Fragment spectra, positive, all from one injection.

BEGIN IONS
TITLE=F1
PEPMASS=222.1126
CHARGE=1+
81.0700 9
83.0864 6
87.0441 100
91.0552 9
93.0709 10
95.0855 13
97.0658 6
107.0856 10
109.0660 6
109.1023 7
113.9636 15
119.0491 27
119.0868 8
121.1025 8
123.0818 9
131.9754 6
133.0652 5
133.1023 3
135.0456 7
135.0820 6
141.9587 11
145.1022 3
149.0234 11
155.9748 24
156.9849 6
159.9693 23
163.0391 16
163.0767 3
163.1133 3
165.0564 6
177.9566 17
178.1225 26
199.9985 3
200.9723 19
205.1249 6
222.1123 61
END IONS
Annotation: Neutral losses: CO2 to 178.1225, C3H9N to 163.0391. Peaks explained: 178.1225 C11H16NO+, 119.0491 C8H7O+, 87.0441 C4H7O2+. Best ion formula, uncertain: C12H16NO3+. RT = 4.1 min

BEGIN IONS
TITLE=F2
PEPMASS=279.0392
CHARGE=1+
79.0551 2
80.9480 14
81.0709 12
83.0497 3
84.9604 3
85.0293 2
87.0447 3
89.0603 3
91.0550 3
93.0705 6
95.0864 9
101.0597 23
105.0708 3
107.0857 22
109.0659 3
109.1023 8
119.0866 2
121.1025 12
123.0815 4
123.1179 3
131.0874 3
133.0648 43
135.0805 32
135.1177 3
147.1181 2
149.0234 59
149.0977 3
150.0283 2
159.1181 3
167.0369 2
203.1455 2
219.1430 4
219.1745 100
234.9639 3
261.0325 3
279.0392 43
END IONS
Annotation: No confident formula. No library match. RT = 4.1 min

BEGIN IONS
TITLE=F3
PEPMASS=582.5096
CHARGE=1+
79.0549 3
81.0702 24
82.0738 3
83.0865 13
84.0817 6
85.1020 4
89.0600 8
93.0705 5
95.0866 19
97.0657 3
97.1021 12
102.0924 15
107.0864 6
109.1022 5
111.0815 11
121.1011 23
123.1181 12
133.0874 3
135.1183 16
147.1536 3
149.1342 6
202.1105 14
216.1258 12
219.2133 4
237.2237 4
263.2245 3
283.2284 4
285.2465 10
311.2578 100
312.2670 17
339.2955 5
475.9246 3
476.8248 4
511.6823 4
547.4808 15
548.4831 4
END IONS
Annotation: Fragments with one fitting formula: 97.1021 C7H13+, 89.0600 C4H9O2+, 81.0702 C6H9+. No confident formula. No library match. RT = 4.1 min

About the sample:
Listed for the study as a whole: Homo sapiens, Propionibacterium acnes
Acquired on: Q Exactive
Preparation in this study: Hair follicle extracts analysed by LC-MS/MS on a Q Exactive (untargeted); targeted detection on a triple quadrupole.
Study: hair follicles propimycin detection
